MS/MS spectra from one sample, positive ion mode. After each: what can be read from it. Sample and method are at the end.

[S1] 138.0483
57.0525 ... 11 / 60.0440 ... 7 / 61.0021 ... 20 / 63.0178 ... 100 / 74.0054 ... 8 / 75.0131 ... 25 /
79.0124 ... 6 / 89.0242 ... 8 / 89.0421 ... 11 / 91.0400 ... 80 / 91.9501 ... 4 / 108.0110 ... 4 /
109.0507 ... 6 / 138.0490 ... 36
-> Losses from the precursor: C2H5NO2 to 63.0178. tR 9.2 min. Energy setting: 53.

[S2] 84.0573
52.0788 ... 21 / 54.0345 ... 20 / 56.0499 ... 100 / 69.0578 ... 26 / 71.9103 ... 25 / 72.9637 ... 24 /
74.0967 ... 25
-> No confident match or formula. The spectrum may be mixed. tR 9.3 min. Energy setting: 53.

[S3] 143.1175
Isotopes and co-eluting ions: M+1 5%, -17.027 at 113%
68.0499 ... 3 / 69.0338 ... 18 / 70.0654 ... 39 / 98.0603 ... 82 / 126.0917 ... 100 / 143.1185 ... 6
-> Likely 1-(3-aminopropyl)pyrrolidin-2-one, NCCCN1CCCC1=O (C7H14N2O, [M+H]+). (p = 0.77). tR 9.4 min. Energy setting: 53.
Peak formulas, by exact mass: 69.0338 C4H5O+ loss of C3H10N2; 70.0654 C4H8N+ pyrrolinium (proline/pyrrolidine immonium); 98.0603 C5H8NO+ loss of C2H7N; 126.0917 C7H12NO+ loss of NH3; 143.1185 C7H15N2O+ precursor
Possible structures for C7H14N2O [M+H]+ (probability): 1-(3-aminopropyl)pyrrolidin-2-one, NCCCN1CCCC1=O 0.77; not listed 0.23

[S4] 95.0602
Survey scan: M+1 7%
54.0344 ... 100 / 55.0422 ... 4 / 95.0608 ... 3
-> Composition C5H7N2+; not identified further. (p = 1.00). tR 9.5 min. Energy setting: 53.
Peak formulas, by exact mass: 54.0344 C3H4N+ loss of C2H3N; 95.0608 C5H7N2+ precursor

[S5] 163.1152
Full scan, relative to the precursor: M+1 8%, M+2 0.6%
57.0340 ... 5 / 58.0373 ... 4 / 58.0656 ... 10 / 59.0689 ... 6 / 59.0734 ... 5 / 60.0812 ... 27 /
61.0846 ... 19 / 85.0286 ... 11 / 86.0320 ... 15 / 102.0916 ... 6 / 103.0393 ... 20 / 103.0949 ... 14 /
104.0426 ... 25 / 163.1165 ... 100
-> Composition C7H16NO3+; not identified further. Class: Organonitrogen compounds. The selected precursor is its M+1 isotope peak. (p = 0.98). tR 9.5 min. Energy setting: 53.

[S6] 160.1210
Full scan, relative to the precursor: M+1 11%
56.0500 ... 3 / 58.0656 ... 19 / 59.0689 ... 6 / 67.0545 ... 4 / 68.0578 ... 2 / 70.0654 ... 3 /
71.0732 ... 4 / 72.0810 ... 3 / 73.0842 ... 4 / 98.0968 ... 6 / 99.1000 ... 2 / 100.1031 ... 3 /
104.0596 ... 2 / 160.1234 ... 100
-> Losses from the precursor: C4H8 to 104.0596. tR 9.7 min. Energy setting: 53.

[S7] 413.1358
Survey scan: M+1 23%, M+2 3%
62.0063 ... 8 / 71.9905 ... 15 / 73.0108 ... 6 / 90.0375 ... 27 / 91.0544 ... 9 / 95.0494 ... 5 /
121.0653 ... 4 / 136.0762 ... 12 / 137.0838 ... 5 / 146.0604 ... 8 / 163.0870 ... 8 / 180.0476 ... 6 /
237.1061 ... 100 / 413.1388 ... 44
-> Ion C18H25N2O7S+, likely [M+H]+ of C18H24N2O7S; structure open. (p = 0.82). tR 9.7 min. Energy setting: 53.
Peak formulas, by exact mass: 62.0063 CH4NS+; 71.9905 C2H2NS+; 73.0108 C3H5S+; 90.0375 C3H8NS+; 91.0544 C7H7+; 95.0494 C6H7O+; 136.0762 C8H10NO+; 146.0604 C9H8NO+; 163.0870 C9H11N2O+; 180.0476 C9H10NOS+; 237.1061 C12H17N2OS+; 413.1388 C18H25N2O7S+ precursor
Possible structures for C18H24N2O7S [M+H]+ (probability): Cc1ccc(OC2OC(C(=O)O)C(O)C(O)C2O)c(C)c1NC1=NCCCS1 0.44; Cc1cc(OC2OC(C(=O)O)C(O)C(O)C2O)cc(C)c1NC1=NCCCS1 0.28; not listed 0.28

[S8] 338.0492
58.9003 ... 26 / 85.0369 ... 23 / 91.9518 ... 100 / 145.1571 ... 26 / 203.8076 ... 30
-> Reads as inorganic or metal-containing ion. (p = 0.65). tR 9.8 min. Energy setting: 53.

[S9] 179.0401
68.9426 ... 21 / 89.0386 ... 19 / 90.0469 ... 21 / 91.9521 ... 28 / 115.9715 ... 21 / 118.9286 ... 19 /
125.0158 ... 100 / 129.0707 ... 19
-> No annotation. tR 9.8 min. Energy setting: 53.

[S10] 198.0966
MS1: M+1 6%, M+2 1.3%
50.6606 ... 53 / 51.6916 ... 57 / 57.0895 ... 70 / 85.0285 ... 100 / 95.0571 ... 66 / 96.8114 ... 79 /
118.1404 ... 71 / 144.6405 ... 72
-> Ion formula probably C6H16NO6+. Some main peaks are unassigned, so the spectrum may be mixed. tR 10.1 min. Energy setting: 53.

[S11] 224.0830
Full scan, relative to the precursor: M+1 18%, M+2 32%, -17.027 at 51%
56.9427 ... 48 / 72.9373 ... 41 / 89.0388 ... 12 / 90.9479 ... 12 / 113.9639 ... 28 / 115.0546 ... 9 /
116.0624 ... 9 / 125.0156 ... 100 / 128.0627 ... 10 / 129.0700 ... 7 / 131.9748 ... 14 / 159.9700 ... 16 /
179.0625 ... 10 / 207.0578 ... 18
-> Composition C12H15ClNO+; not identified further. Some main peaks are unassigned, so the spectrum may be mixed. tR 10.4 min. Energy setting: 53.

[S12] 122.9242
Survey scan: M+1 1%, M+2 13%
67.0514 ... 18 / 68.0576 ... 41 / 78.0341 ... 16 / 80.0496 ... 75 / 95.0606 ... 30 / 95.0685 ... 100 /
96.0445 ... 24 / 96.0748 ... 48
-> No annotation. tR 10.5 min. Energy setting: 53.

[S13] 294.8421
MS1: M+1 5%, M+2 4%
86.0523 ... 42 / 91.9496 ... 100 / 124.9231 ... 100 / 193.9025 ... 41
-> Reads as inorganic or metal-containing ion. (p = 0.65). tR 10.6 min. Energy setting: 53.

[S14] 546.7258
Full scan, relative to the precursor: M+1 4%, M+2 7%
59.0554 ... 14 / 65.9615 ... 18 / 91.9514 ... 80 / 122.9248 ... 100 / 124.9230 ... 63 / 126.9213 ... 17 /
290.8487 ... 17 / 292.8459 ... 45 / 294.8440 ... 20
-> Reads as inorganic or metal-containing ion. (p = 0.80). tR 10.6 min. Energy setting: 53.

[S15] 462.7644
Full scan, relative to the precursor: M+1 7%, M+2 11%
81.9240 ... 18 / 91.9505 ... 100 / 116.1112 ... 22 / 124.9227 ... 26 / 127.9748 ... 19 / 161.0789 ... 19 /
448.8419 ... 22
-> Reads as inorganic or metal-containing ion. (p = 0.65). tR 10.7 min. Energy setting: 53.

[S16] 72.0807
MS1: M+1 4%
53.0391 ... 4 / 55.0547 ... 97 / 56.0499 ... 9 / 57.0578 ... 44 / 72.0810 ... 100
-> Composition C4H10N+; not identified further. May be an in-source fragment. (p = 1.00). tR 10.8 min. Energy setting: 53.
Peak formulas, by exact mass: 55.0547 C4H7+ loss of NH3; 56.0499 C3H6N+ loss of CH4; 72.0810 C4H10N+ precursor

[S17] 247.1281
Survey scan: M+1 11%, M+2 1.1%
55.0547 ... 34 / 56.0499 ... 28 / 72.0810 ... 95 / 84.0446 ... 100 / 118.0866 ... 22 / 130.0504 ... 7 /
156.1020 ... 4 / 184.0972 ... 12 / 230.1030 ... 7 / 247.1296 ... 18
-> Likely gamma-glutamylvaline, CC(C)C(NC(=O)CCC(N)C(=O)O)C(=O)O (C10H18N2O5, [M+H]+). (p = 0.70). tR 10.8 min. Energy setting: 53.
Peak formulas, by exact mass: 55.0547 C4H7+; 56.0499 C3H6N+; 72.0810 C4H10N+ valine immonium; 84.0446 C4H6NO+; 118.0866 C5H12NO2+ from *NC(C(=O)O)C(C)C; 130.0504 C5H8NO3+ from *C(=O)CCC(N)C(=O)O; 184.0972 C9H14NO3+ loss of CH5NO2; 230.1030 C10H16NO5+ loss of NH3; 247.1296 C10H19N2O5+ precursor
Possible structures for C10H18N2O5 [M+H]+ (probability): gamma-glutamylvaline, CC(C)C(NC(=O)CCC(N)C(=O)O)C(=O)O 0.70; 2-amino-5-[[(1S)-1-carboxybutyl]amino]-5-oxopentanoic acid, CCCC(NC(=O)CCC(N)C(=O)O)C(=O)O 0.04; not listed 0.26

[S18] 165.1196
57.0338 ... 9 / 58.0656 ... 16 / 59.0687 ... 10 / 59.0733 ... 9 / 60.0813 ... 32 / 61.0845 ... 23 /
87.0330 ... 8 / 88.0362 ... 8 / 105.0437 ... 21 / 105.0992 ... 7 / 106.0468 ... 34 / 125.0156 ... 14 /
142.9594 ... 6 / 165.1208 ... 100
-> Losses from the precursor: C3H9N to 106.0468, C2H4O2 to 105.0992. tR 10.9 min. Energy setting: 53.

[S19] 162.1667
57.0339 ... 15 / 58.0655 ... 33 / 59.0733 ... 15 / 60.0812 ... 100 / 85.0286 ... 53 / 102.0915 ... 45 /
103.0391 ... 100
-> Not annotated. The spectrum may be mixed. tR 11.0 min. Energy setting: 53.

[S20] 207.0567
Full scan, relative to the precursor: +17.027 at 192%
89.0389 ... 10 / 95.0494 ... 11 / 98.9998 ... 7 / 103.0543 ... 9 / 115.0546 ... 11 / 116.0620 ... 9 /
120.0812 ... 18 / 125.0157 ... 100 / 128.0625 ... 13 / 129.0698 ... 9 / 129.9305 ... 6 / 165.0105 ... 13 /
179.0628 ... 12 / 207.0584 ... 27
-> Losses from the precursor: CO to 179.0628, C3H6 to 165.0105. Candidate ion formulas, none certain: C12H12ClO+, score 0.79. Under C12H12ClO+: main product ions: 179.0628 C11H12Cl+, 165.0105 C9H6ClO+, 129.0698 C10H9+, 125.0157 C7H6Cl+, 115.0546 C9H7+, 103.0543 C8H7+, 98.9998 C5H4Cl+, 95.0494 C6H7O+, 89.0389 C7H5+. tR 11.0 min. Energy setting: 53.

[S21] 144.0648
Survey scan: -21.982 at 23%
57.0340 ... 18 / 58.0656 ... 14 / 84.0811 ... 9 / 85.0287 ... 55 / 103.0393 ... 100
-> Losses from the precursor: C3H2O3 to 58.0656. Candidate ion formulas, none certain: C6H10NO3+, score 0.63. Under C6H10NO3+: peaks explained: 103.0393 C4H7O3+, 85.0287 C4H5O2+, 58.0656 C3H8N+, 57.0340 C3H5O+. tR 11.0 min. Energy setting: 53.

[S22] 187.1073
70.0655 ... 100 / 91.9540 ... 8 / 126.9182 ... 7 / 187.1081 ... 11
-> Ion C8H15N2O3+, likely [M+H]+ of C8H14N2O3; structure open. (p = 0.75). tR 11.0 min. Energy setting: 53.
Peak formulas, by exact mass: 70.0655 C4H8N+; 187.1081 C8H15N2O3+ precursor
Possible structures for C8H14N2O3 [M+H]+ (probability): Alanyl-proline, CC(N)C(=O)N1CCCC1C(=O)O 0.10; Methyl prolylglycinate, COC(=O)CNC(=O)C1CCCN1 0.06; not listed 0.84

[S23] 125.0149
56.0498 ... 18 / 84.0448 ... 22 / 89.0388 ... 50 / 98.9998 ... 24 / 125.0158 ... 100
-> Ion formula probably C7H6Cl+. A better scan would help confirm this. (p = 0.73). tR 11.0 min. Energy setting: 53.
Peak formulas, by exact mass: 89.0388 C7H5+ loss of HCl; 98.9998 C5H4Cl+ loss of C2H2; 125.0158 C7H6Cl+ precursor

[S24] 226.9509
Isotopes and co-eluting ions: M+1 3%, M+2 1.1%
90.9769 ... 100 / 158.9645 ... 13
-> Probably not a sample metabolite as such: salt cluster ion, C3HO4F3Na3+. (p = 0.97). tR 11.1 min. Energy setting: 53.

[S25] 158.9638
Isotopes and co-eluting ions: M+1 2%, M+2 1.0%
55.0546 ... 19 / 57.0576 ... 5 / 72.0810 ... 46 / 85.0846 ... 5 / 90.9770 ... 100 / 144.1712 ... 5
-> No confident match or formula. tR 11.1 min. Energy setting: 53.

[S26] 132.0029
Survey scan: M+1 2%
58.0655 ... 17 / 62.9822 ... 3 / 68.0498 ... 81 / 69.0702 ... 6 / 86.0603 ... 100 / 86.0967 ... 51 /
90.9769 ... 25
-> Not annotated. tR 11.1 min. Energy setting: 53.

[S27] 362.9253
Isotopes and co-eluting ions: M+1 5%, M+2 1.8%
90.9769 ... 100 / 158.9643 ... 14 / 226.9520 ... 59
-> Reads as inorganic or metal-containing ion. (p = 0.80). tR 11.2 min. Energy setting: 53.

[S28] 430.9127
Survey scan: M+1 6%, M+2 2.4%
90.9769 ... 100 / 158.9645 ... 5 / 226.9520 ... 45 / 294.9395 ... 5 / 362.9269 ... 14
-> Reads as inorganic or metal-containing ion. (p = 0.80). tR 11.2 min. Energy setting: 53.

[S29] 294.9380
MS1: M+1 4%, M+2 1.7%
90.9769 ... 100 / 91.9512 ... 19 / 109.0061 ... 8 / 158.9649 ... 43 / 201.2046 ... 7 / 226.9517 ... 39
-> Reads as inorganic or metal-containing ion. (p = 0.80). tR 11.2 min. Energy setting: 53.

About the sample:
Organism or sample type: Rattus norvegicus
Mass spectrometer: Thermo Q Exactive Orbitrap
Treatment: vehicle (saline)
Material: serum
Time: 3 weeks treatment
Health: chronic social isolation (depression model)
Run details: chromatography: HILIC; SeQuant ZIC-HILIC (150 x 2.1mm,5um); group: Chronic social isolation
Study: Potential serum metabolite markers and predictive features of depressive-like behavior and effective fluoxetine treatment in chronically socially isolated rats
